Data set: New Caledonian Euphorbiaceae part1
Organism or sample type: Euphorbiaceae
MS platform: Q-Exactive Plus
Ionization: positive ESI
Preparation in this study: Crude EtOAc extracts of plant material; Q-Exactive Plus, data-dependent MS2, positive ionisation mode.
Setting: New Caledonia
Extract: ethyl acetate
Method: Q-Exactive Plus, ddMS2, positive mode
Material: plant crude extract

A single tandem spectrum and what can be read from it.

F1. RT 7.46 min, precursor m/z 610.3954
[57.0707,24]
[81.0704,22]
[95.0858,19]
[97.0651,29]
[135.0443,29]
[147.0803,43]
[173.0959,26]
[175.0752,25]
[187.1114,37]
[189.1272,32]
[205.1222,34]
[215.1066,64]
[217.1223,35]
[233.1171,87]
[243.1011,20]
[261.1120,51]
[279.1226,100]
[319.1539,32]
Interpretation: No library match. Formula: undetermined. Fragments with one fitting formula: 97.0651 C6H9O+, 95.0858 C7H11+, 81.0704 C6H9+.
